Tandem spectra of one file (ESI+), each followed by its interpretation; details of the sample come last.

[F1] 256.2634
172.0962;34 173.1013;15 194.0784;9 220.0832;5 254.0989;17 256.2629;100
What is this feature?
Ion formula probably C16H34NO+. RT = 9.1 min

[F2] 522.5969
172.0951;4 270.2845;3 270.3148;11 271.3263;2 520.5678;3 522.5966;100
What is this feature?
Composition C36H76N+; not identified further. RT = 11.9 min

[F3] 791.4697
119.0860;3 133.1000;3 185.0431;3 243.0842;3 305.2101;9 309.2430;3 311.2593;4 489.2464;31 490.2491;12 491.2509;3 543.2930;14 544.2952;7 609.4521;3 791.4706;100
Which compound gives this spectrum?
Low-mass fragments fit 119.0860 C9H11+. Formula: undetermined. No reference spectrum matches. RT = 9.5 min

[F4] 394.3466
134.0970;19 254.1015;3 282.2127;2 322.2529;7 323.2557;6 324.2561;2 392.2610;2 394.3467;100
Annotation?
[M+H]+ of C28H43N; best candidate, uncertain: DODPA, CC(C)(C)CC(C)(C)c1ccc(Nc2ccc(C(C)(C)CC(C)(C)C)cc2)cc1. This scan alone may not settle the call. RT = 11.0 min.
Chance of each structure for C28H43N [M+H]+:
- 67% DODPA, CC(C)(C)CC(C)(C)c1ccc(Nc2ccc(C(C)(C)CC(C)(C)C)cc2)cc1
- 6% CCC(C)CC(C)(C)c1ccc(Nc2ccc(C(C)(C)CC(C)(C)C)cc2)cc1
- 27% other
Peak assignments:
- 134.0970 = C9H12N+
- 322.2529 = C23H32N+ (loss of C5H12)
- 394.3467 = precursor

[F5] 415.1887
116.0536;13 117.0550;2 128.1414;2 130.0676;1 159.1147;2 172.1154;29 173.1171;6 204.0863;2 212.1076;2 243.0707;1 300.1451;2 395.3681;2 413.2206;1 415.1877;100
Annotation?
Likely formula C18H36N2OS3 ([M+Na]+, ion C18H36N2NaOS3+). Another ion of the same compound would help confirm this. RT = 9.0 min.
Peak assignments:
- 116.0536 = C5H10NS+
- 130.0676 = C6H12NS+
- 172.1154 = C9H18NS+
- 204.0863 = C9H18NS2+
- 300.1451 = C15H26NOS2+ (loss of C3H10NNaS)
- 415.1877 = precursor

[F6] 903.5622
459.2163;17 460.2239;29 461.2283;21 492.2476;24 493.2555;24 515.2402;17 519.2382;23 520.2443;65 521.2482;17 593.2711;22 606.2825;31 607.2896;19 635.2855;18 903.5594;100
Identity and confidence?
Ion formula probably C55H75N4O7+. Class: Tetrapyrroles and derivatives. This scan alone may not settle the call. RT = 10.8 min.
Peak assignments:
- 492.2476 = C28H34N3O5+
- 515.2402 = C32H35O6+
- 606.2825 = C38H40NO6+
- 607.2896 = C36H39N4O5+
- 635.2855 = C37H39N4O6+
- 903.5594 = precursor

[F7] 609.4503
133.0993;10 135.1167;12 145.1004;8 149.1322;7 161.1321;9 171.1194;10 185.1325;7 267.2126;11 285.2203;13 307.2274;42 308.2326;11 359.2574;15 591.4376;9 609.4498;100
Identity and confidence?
Ion formula probably C39H61O5+. RT = 9.9 min.
Peak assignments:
- 135.1167 = C10H15+
- 145.1004 = C11H13+
- 149.1322 = C11H17+
- 161.1321 = C12H17+
- 185.1325 = C14H17+
- 285.2203 = C20H29O+
- 307.2274 = C19H31O3+
- 359.2574 = C23H35O3+
- 591.4376 = C39H59O4+ (loss of H2O)
- 609.4498 = precursor

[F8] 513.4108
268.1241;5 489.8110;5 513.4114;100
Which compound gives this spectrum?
Ion formula probably C28H58NaO6+. Another ion of the same compound would help confirm this. RT = 10.2 min

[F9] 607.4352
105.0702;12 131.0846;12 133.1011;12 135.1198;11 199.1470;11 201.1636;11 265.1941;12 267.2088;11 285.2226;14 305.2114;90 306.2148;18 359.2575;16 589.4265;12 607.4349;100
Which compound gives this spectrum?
Ion formula probably C39H59O5+. RT = 9.5 min.
Peak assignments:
- 105.0702 = C8H9+
- 131.0846 = C10H11+
- 133.1011 = C10H13+
- 199.1470 = C15H19+
- 201.1636 = C15H21+
- 265.1941 = C20H25+
- 267.2088 = C20H27+
- 285.2226 = C20H29O+
- 305.2114 = C19H29O3+
- 359.2575 = C23H35O3+
- 589.4265 = C39H57O4+ (loss of H2O)
- 607.4349 = precursor

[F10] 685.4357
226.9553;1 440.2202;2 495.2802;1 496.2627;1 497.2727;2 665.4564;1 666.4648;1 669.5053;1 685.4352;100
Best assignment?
Ion formula probably C42H63NaO4P+. Another ion of the same compound would help confirm this. RT = 11.3 min

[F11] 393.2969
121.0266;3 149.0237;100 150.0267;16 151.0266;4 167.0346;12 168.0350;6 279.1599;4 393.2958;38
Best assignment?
Likely formula C22H42O4 ([M+Na]+, ion C22H42NaO4+). RT = 9.9 min

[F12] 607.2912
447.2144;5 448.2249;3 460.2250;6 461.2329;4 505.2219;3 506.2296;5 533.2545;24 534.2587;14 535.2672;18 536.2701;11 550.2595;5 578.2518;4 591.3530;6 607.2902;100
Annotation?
Ion formula probably C36H39N4O5+. Another ion of the same compound would help confirm this. RT = 8.9 min.
Peak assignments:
- 447.2144 = C28H31O5+ (loss of C8H8N4)
- 461.2329 = C30H29N4O+ (loss of C6H10O4)
- 505.2219 = C31H29N4O3+ (loss of C5H10O2)
- 506.2296 = C33H32NO4+ (loss of C3H7N3O)
- 533.2545 = C33H33N4O3+ (loss of C3H6O2)
- 534.2587 = C33H34N4O3+•
- 535.2672 = C33H35N4O3+ (loss of C3H4O2)
- 536.2701 = C34H36N2O4+•
- 550.2595 = C35H36NO5+ (loss of CH3N3)
- 578.2518 = C34H34N4O5+•
- 607.2902 = precursor

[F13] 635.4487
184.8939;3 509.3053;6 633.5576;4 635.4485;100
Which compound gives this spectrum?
Composition C35H64NaO8+; not identified further. This scan alone may not settle the call. RT = 11.0 min

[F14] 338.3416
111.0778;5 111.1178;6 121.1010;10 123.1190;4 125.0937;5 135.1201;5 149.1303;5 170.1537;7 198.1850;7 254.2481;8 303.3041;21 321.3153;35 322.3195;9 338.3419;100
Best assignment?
A weak lead: FA 22:1 amide, C22H43NO, [M+H]+. RT = 10.1 min.
Peak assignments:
- 111.1178 = C8H15+
- 121.1010 = C9H13+
- 170.1537 = C10H20NO+ (loss of C12H24)
- 198.1850 = C12H24NO+ (loss of C10H20)
- 254.2481 = C16H32NO+ (loss of C6H12)
- 303.3041 = C22H39+ (loss of H2O + NH3)
- 321.3153 = C22H41O+ (loss of NH3)
- 338.3419 = precursor

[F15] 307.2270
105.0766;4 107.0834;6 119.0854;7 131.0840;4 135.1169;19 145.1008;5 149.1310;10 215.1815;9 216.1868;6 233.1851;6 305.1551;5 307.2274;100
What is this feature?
Composition C19H31O3+; not identified further. This scan alone may not settle the call. RT = 9.9 min

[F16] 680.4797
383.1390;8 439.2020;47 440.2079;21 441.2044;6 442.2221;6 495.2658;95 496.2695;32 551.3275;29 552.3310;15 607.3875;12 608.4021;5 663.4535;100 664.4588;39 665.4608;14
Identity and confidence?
Likely Tris(2,4-di-tert-butylphenyl)phosphate, CC(C)(C)c1ccc(OP(=O)(Oc2ccc(C(C)(C)C)cc2C(C)(C)C)Oc2ccc(C(C)(C)C)cc2C(C)(C)C)c(C(C)(C)C)c1 (C42H63O4P, [M+NH4]+). Class: Organic phosphoric acids and derivatives. RT = 11.3 min.
Chance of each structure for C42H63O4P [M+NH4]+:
- 84% Tris(2,4-di-tert-butylphenyl)phosphate, CC(C)(C)c1ccc(OP(=O)(Oc2ccc(C(C)(C)C)cc2C(C)(C)C)Oc2ccc(C(C)(C)C)cc2C(C)(C)C)c(C(C)(C)C)c1
- 16% other
Peak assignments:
- 383.1390 = C22H24O4P+
- 439.2020 = C26H32O4P+
- 495.2658 = C30H40O4P+ (loss of C12H27N)
- 551.3275 = C34H48O4P+ (loss of C8H19N)
- 607.3875 = C38H56O4P+ (loss of C4H11N)
- 663.4535 = C42H64O4P+ (loss of NH3)

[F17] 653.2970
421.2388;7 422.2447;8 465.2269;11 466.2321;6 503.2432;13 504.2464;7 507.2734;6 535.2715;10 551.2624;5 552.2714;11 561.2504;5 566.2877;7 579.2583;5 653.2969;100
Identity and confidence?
Likely formula C37H40N4O7 ([M+H]+, ion C37H41N4O7+). Class: Tetrapyrroles and derivatives. RT = 9.4 min.
Peak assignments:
- 466.2321 = C26H32N3O5+ (loss of C11H9NO2)
- 561.2504 = C34H33N4O4+ (loss of C3H8O3)
- 579.2583 = C34H35N4O5+ (loss of C3H6O2)
- 653.2969 = precursor

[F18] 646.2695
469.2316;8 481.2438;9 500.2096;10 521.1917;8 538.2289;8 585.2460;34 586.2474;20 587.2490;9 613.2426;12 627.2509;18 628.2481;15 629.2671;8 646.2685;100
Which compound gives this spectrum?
Losses from the precursor: C2H4O2 to 586.2474, C6H10O4 to 500.2096. Formula: undetermined. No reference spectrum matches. RT = 9.2 min

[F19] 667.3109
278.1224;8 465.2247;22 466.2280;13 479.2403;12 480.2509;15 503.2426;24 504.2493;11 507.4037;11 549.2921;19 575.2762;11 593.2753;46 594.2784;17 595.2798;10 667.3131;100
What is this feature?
Ion formula probably C36H44N4NaO7+. RT = 10.3 min

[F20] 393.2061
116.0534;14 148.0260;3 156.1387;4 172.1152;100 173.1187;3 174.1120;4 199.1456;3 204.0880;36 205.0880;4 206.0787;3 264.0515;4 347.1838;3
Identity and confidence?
Likely formula C18H36N2OS3 ([M+H]+, ion C18H37N2OS3+). RT = 9.0 min.
Chance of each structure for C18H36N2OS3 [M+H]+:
- 10% CCCCN(CCCC)C(=O)SSC(=S)N(CCCC)CCCC (in silico)
- 5% CCCCN(CCCC)C(=S)S(=O)C(=S)N(CCCC)CCCC (in silico)
- 85% other
Peak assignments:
- 116.0534 = C5H10NS+
- 172.1152 = C9H18NS+
- 204.0880 = C9H18NS2+ (loss of C9H19NOS)

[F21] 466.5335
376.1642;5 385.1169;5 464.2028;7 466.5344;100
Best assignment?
Ion formula probably C32H68N+. This scan alone may not settle the call. RT = 12.3 min

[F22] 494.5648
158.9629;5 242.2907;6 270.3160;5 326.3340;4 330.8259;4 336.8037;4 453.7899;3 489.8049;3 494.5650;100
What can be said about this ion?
Ion formula probably C34H72N+. This scan alone may not settle the call. RT = 10.7 min

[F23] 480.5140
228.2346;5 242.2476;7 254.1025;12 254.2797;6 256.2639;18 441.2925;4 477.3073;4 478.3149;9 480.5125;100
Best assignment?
Ion formula probably C32H66NO+. RT = 10.6 min

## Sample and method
Sample origin: Cyanobacteria
Acquired on: maXis
Study: Cyanobacteria Plate 32 33 34
Keywords: cyanobacterial extracts
